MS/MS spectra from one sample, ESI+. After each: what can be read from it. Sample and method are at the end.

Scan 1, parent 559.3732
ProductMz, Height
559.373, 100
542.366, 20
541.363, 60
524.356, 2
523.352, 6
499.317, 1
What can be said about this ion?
Ion formula probably C32H51N2O6+. Retention 11.4 min.
Candidates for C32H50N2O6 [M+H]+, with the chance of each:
- 0.12 CC1CC(C)CC(C)C(O)C(C#N)=CC=CCC(C2CCCC2C(=O)N2CCOCC2)OC(=O)CC(O)C(C)C1
- 0.04 CC1(C)CC(C(CC(=O)O)NC(=O)CON=C2C=C3CCC4C(CCC5(C)C4CCC5(C)O)C3(C)CC2)CCO1
- 0.84 not listed
Annotated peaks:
- 559.373 C32H51N2O6+ precursor
- 541.363 C32H49N2O5+ (H2O lost)
- 523.352 C32H47N2O4+ (2 H2O lost)

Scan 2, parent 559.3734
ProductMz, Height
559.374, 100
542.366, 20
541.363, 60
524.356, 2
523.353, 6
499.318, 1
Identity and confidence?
Ion formula probably C32H51N2O6+. Retention 11.4 min.
Candidates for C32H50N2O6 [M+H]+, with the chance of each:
- 0.12 CC1CC(C)CC(C)C(O)C(C#N)=CC=CCC(C2CCCC2C(=O)N2CCOCC2)OC(=O)CC(O)C(C)C1
- 0.04 CC1(C)CC(C(CC(=O)O)NC(=O)CON=C2C=C3CCC4C(CCC5(C)C4CCC5(C)O)C3(C)CC2)CCO1
- 0.84 not listed
Annotated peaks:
- 559.374 C32H51N2O6+ precursor
- 541.363 C32H49N2O5+ (H2O lost)
- 523.353 C32H47N2O4+ (2 H2O lost)

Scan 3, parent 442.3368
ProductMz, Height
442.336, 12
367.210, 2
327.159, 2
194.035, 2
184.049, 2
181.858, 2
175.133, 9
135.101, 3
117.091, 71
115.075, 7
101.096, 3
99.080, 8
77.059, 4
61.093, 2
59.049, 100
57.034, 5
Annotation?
Likely PPG (7), CC(O)COC(C)COC(C)COC(C)COC(C)COC(C)COC(C)CO (C21H44O8, [M+NH4]+). Retention 11.5 min.
Candidates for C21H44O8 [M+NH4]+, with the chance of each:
- 0.85 PPG (7), CC(O)COC(C)COC(C)COC(C)COC(C)COC(C)COC(C)CO
- 0.03 CC(O)COCC(C)OCC(C)OCC(C)OCC(C)OCC(C)OCC(C)O
- 0.12 not listed
Annotated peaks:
- 442.336 C21H48NO8+ precursor
- 175.133 C9H19O3+
- 117.091 C6H13O2+
- 115.075 C6H11O2+
- 99.080 C6H11O+
- 59.049 C3H7O+
- 57.034 C3H5O+

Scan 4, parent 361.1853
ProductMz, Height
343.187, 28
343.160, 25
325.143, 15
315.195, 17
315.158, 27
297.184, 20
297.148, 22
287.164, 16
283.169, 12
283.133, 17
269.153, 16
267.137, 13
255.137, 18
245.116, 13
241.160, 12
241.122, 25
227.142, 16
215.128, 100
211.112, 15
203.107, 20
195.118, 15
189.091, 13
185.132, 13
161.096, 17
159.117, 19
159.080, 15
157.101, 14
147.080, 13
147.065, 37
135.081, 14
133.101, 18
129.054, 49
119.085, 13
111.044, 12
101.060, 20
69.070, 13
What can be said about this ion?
Ion formula probably C17H29O8+. Retention 11.5 min.
Candidates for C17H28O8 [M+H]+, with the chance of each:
- 0.05 6-[2-(5-carboxypentanoyloxy)pentoxy]-6-oxohexanoic acid, CCCC(COC(=O)CCCCC(=O)O)OC(=O)CCCCC(=O)O
- 0.04 CC(C)(COC(=O)CCCCC(=O)O)COC(=O)CCCCC(=O)O
- 0.04 C=CC(=O)OCC(O)COCCCCCOCC(O)COC(=O)C=C
- 0.87 not listed
Annotated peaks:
- 245.116 C15H17O3+ (C2H12O5 lost)
- 241.122 C16H17O2+ (CH12O6 lost)
- 227.142 C16H19O+ (CH10O7 lost)
- 215.128 C11H19O4+ (C6H10O4 lost)
- 211.112 C15H15O+ (C2H14O7 lost)
- 189.091 C12H13O2+ (C5H16O6 lost)
- 185.132 C14H17+ (C3H12O8 lost)
- 161.096 C11H13O+
- 159.117 C12H15+
- 159.080 C11H11O+
- 157.101 C12H13+
- 147.080 C10H11O+
- 147.065 C6H11O4+
- 135.081 C9H11O+
- 133.101 C10H13+
- 129.054 C6H9O3+
- 119.085 C9H11+
- 111.044 C6H7O2+
- 101.060 C5H9O2+
- 69.070 C5H9+

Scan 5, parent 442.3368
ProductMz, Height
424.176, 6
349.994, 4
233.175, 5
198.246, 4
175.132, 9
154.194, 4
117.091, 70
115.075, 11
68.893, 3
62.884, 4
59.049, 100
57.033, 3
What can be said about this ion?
Likely PPG (7), CC(O)COC(C)COC(C)COC(C)COC(C)COC(C)COC(C)CO (C21H44O8, [M+NH4]+). Retention 11.6 min.
Candidates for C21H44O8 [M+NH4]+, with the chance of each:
- 0.85 PPG (7), CC(O)COC(C)COC(C)COC(C)COC(C)COC(C)COC(C)CO
- 0.03 CC(O)COCC(C)OCC(C)OCC(C)OCC(C)OCC(C)OCC(C)O
- 0.12 not listed
Annotated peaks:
- 233.175 C12H25O4+
- 175.132 C9H19O3+
- 117.091 C6H13O2+
- 115.075 C6H11O2+
- 59.049 C3H7O+

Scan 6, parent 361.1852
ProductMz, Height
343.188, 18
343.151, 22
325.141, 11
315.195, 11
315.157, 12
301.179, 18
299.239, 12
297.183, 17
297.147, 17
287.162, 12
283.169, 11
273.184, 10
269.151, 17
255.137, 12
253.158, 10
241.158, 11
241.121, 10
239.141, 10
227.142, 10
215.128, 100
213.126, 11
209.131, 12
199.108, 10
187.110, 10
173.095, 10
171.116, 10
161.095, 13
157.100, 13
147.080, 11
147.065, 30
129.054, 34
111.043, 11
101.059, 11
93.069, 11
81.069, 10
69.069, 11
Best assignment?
Ion formula probably C17H29O8+. Retention 11.6 min.

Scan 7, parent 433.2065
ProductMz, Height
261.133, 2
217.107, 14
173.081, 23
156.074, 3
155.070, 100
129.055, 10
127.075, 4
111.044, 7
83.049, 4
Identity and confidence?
[M+H]+ of C20H32O10; a weak lead is 1,4,7,14,17,20-hexaoxacyclohexacosane-8,13,21,26-tetrone, O=C1CCCCC(=O)OCCOCCOC(=O)CCCCC(=O)OCCOCCO1 or something close to it. Likely class: Carboxylic acids and derivatives. Retention 11.7 min.
Candidates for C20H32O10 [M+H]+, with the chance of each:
- 0.45 1,4,7,14,17,20-hexaoxacyclohexacosane-8,13,21,26-tetrone, O=C1CCCCC(=O)OCCOCCOC(=O)CCCCC(=O)OCCOCCO1
- 0.55 not listed
Annotated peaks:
- 217.107 C10H17O5+
- 173.081 C8H13O4+
- 155.070 C8H11O3+
- 129.055 C6H9O3+
- 127.075 C7H11O2+
- 111.044 C6H7O2+

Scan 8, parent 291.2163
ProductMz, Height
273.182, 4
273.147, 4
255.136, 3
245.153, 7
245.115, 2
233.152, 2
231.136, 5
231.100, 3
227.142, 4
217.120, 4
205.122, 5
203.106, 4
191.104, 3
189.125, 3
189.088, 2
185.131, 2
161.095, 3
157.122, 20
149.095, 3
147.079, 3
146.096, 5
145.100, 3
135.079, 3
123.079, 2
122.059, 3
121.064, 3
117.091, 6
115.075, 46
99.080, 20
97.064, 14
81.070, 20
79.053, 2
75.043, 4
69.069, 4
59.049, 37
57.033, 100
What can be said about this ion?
[M+H]+ of C15H30O5; a weak lead is C=CCOCC(C)OCC(C)OCC(C)OCC(C)O or something close to it. Retention 11.7 min.
Candidates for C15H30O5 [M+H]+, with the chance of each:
- 0.40 C=CCOCC(C)OCC(C)OCC(C)OCC(C)O
- 0.18 2-[2-[2-(2-prop-2-enoxypropoxy)propoxy]propoxy]propan-1-ol, C=CCOC(C)COC(C)COC(C)COC(C)CO
- 0.42 not listed
Annotated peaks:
- 157.122 C9H17O2+ (C6H14O3 lost)
- 117.091 C6H13O2+ (C9H18O3 lost)
- 115.075 C6H11O2+ (C9H20O3 lost)
- 99.080 C6H11O+ (C9H20O4 lost)
- 97.064 C6H9O+ (C9H22O4 lost)
- 81.070 C6H9+
- 75.043 C3H7O2+
- 59.049 C3H7O+
- 57.033 C3H5O+

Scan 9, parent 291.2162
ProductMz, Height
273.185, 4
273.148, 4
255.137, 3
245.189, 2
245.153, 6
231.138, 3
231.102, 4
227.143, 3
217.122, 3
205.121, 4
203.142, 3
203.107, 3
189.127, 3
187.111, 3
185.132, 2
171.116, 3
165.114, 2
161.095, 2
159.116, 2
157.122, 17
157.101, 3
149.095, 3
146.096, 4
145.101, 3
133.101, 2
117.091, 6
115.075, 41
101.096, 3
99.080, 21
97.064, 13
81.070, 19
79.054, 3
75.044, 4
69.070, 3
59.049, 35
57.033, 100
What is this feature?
[M+H]+ of C15H30O5; a weak lead is C=CCOCC(C)OCC(C)OCC(C)OCC(C)O or something close to it. Retention 11.7 min.
Candidates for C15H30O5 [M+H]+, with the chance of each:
- 0.40 C=CCOCC(C)OCC(C)OCC(C)OCC(C)O
- 0.18 2-[2-[2-(2-prop-2-enoxypropoxy)propoxy]propoxy]propan-1-ol, C=CCOC(C)COC(C)COC(C)COC(C)CO
- 0.42 not listed
Annotated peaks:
- 157.122 C9H17O2+ (C6H14O3 lost)
- 117.091 C6H13O2+ (C9H18O3 lost)
- 115.075 C6H11O2+ (C9H20O3 lost)
- 99.080 C6H11O+ (C9H20O4 lost)
- 97.064 C6H9O+ (C9H22O4 lost)
- 81.070 C6H9+
- 75.044 C3H7O2+
- 59.049 C3H7O+
- 57.033 C3H5O+

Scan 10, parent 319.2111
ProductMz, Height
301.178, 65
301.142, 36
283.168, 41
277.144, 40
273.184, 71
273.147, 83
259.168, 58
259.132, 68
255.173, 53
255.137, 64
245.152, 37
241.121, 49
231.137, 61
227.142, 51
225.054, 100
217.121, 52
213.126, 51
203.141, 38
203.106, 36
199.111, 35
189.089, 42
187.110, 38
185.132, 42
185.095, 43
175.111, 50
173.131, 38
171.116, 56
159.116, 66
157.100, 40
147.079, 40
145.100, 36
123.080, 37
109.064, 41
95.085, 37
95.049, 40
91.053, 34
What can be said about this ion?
Composition C16H31O6+; not identified further. This ion alone may not settle the call. Retention 11.8 min.

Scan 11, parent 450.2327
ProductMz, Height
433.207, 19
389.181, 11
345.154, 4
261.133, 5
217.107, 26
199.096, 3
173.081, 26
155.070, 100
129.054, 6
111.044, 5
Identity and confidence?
Likely 1,4,7,14,17,20-hexaoxacyclohexacosane-8,13,21,26-tetrone, O=C1CCCCC(=O)OCCOCCOC(=O)CCCCC(=O)OCCOCCO1 (C20H32O10, [M+NH4]+). Retention 11.9 min.
Candidates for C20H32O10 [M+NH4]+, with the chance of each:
- 0.72 1,4,7,14,17,20-hexaoxacyclohexacosane-8,13,21,26-tetrone, O=C1CCCCC(=O)OCCOCCOC(=O)CCCCC(=O)OCCOCCO1
- 0.28 not listed
Annotated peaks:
- 433.207 C20H33O10+ (NH3 lost)
- 389.181 C18H29O9+ (C2H7NO lost)
- 261.133 C12H21O6+ (C8H15NO4 lost)
- 217.107 C10H17O5+
- 173.081 C8H13O4+
- 155.070 C8H11O3+
- 129.054 C6H9O3+
- 111.044 C6H7O2+

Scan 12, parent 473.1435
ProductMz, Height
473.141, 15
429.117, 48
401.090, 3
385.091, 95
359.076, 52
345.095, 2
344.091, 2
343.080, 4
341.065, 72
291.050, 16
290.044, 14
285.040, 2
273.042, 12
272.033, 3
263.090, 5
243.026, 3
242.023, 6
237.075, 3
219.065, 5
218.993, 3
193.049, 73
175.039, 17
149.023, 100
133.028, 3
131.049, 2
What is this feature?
[M+H]+ of C24H24O10; a weak lead is O=C1OCCOCCOC(=O)c2cccc(c2)C(=O)OCCOCCOC(=O)c2cccc1c2 or something close to it. Retention 12.0 min.
Candidates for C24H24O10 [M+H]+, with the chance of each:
- 0.30 O=C1OCCOCCOC(=O)c2ccc(cc2)C(=O)OCCOCCOC(=O)c2ccc1cc2
- 0.10 O=C1OCCOCCOC(=O)c2cccc(c2)C(=O)OCCOCCOC(=O)c2cccc1c2
- 0.05 O=C1OCCOCCOC(=O)c2ccccc2C(=O)OCCOCCOC(=O)c2ccccc21
- 0.55 not listed
Annotated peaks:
- 473.141 C24H25O10+ precursor
- 429.117 C22H21O9+ (C2H4O lost)
- 385.091 C20H17O8+ (C4H8O2 lost)
- 359.076 C18H15O8+ (C6H10O2 lost)
- 341.065 C18H13O7+ (C6H12O3 lost)
- 291.050 C14H11O7+ (C10H14O3 lost)
- 263.090 C14H15O5+
- 219.065 C12H11O4+
- 193.049 C10H9O4+
- 175.039 C10H7O3+
- 149.023 C8H5O3+

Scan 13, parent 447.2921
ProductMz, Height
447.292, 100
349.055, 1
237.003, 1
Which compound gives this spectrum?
Composition C21H44NaO8+; not identified further. This ion alone may not settle the call. Retention 12.0 min.

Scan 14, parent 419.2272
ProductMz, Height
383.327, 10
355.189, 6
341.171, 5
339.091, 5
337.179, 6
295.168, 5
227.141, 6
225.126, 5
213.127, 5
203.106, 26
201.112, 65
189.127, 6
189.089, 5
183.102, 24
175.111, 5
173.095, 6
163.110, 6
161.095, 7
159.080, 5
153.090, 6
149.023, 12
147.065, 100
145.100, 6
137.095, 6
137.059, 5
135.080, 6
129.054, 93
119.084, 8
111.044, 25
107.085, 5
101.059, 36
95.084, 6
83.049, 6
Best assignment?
[M+H]+ of C20H34O9; best candidate, uncertain: (AA-BD)2 linear, O=C(O)CCCCC(=O)OCCCCOC(=O)CCCCC(=O)OCCCCO. Retention 12.0 min.
Candidates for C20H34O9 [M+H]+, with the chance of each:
- 0.58 (AA-BD)2 linear, O=C(O)CCCCC(=O)OCCCCOC(=O)CCCCC(=O)OCCCCO
- 0.42 not listed
Annotated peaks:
- 213.127 C15H17O+
- 203.106 C13H15O2+
- 201.112 C10H17O4+
- 189.127 C13H17O+
- 183.102 C10H15O3+
- 175.111 C12H15O+
- 159.080 C11H11O+
- 153.090 C9H13O2+
- 149.023 C8H5O3+
- 147.065 C6H11O4+
- 137.095 C9H13O+
- 137.059 C8H9O2+
- 135.080 C9H11O+
- 129.054 C6H9O3+
- 111.044 C6H7O2+
- 107.085 C8H11+
- 101.059 C5H9O2+
- 95.084 C7H11+
- 83.049 C5H7O+

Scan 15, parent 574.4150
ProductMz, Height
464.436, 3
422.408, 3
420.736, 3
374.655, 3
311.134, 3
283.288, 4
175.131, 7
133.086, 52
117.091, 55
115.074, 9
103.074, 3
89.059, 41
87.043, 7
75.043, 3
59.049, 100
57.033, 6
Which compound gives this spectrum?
Ion C27H60NO11+, likely [M+NH4]+ of C27H56O11; structure open. Retention 12.2 min.
Candidates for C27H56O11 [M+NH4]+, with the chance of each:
- 0.11 CC(CO)OCC(C)OCC(C)OCC(C)OCC(C)OCC(C)OCC(C)OCCOCCOCCO (in silico)
- 0.06 CC(O)COC(C)COC(C)COC(C)COC(C)COC(C)COC(C)COC(C)COC(CO)CO (in silico)
- 0.83 not listed
Annotated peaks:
- 133.086 C6H13O3+
- 117.091 C6H13O2+
- 115.074 C6H11O2+
- 89.059 C4H9O2+
- 87.043 C4H7O2+
- 59.049 C3H7O+
- 57.033 C3H5O+

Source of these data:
Source given for the study: environmental samples
MS platform: Q Exactive
Preparation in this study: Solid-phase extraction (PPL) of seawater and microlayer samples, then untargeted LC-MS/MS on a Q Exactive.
This injection: setting: seaspray mesocosm; material: dissolved organic matter; extract: solid-phase extraction (PPL)
Title: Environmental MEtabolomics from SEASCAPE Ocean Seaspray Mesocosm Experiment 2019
